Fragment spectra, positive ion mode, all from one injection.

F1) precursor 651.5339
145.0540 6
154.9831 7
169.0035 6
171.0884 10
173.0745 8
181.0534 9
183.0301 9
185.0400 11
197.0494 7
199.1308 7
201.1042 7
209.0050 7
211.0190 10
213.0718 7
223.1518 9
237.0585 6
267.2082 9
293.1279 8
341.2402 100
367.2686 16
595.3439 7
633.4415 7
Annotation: The ion is C43H71O4+. A better scan would help confirm this. Some main peaks are unassigned, so the spectrum may be mixed. It comes off at 16.6 min.

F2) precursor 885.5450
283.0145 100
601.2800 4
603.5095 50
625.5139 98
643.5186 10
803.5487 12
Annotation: Likely formula C45H83O13P ([M+Na]+, ion C45H83NaO13P+). It comes off at 17.2 min.

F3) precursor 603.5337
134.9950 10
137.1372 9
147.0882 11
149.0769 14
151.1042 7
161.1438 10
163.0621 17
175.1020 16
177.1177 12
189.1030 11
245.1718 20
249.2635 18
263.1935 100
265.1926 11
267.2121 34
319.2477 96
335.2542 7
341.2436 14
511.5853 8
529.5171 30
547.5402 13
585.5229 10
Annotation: Best ion formula, uncertain: C39H71O4+. A better scan would help confirm this. Some main peaks are unassigned, so the spectrum may be mixed. It comes off at 17.4 min.

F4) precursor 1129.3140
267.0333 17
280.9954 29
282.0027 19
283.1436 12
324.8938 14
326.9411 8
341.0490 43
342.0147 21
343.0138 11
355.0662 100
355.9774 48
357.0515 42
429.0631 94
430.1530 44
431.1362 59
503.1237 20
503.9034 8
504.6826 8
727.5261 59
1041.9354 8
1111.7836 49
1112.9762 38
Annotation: Reads as siloxane background ion. A better scan would help confirm this. It comes off at 25.5 min.

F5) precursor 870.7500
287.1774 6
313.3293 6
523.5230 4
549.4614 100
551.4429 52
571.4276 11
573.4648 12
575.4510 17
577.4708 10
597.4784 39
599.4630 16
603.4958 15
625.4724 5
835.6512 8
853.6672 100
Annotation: The ion is C55H100NO6+. A better scan would help confirm this. Some main peaks are unassigned, so the spectrum may be mixed. It comes off at 27.1 min.

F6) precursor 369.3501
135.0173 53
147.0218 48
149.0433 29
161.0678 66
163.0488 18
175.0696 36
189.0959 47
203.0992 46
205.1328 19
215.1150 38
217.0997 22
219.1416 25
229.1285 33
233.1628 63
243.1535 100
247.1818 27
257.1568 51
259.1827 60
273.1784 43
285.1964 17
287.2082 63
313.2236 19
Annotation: The ion is C27H45+. A better scan would help confirm this. Some main peaks are unassigned, so the spectrum may be mixed. It comes off at 27.5 min.

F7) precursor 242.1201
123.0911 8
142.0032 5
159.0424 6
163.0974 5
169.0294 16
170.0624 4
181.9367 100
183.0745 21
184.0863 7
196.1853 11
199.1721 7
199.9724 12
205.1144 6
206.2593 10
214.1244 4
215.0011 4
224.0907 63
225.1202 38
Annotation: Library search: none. No confident formula. It comes off at 29.5 min.

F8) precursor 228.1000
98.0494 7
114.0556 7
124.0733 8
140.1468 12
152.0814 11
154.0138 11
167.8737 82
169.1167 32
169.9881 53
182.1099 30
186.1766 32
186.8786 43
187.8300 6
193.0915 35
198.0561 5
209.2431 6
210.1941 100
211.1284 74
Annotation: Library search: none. No confident formula. Fragments with one fitting formula: 154.0138 C6H4NO4+. It comes off at 29.7 min.

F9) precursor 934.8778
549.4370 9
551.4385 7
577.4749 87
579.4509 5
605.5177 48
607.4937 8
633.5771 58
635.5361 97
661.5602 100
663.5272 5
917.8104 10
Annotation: Best ion formula, uncertain: C59H116NO6+. Some main peaks are unassigned, so the spectrum may be mixed. It comes off at 29.9 min.

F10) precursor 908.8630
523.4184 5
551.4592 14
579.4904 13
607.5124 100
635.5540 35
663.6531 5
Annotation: The ion is C57H114NO6+. Some main peaks are unassigned, so the spectrum may be mixed. It comes off at 30.0 min.

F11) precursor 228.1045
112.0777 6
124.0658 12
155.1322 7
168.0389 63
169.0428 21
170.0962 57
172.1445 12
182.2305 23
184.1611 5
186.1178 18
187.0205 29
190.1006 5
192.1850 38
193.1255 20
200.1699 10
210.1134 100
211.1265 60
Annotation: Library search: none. No confident formula. It comes off at 31.8 min.

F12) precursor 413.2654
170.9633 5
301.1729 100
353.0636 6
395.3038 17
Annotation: Best ion formula, uncertain: C24H38NaO4+. It comes off at 32.1 min.

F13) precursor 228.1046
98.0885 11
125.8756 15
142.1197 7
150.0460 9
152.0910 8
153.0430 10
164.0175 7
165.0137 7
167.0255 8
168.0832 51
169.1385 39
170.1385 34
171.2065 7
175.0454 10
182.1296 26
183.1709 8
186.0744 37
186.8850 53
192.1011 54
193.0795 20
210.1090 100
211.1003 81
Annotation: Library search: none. No confident formula. Mass differences fit C2H4O2 to 168.0832. It comes off at 32.9 min.

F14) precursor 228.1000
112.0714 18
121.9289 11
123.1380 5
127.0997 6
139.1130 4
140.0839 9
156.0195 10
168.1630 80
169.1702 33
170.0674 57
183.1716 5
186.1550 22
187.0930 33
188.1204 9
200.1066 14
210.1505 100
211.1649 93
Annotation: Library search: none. No confident formula. Mass differences fit CO to 200.1066. It comes off at 33.6 min.

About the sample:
MS platform: LTQ Velos ETD
Preparation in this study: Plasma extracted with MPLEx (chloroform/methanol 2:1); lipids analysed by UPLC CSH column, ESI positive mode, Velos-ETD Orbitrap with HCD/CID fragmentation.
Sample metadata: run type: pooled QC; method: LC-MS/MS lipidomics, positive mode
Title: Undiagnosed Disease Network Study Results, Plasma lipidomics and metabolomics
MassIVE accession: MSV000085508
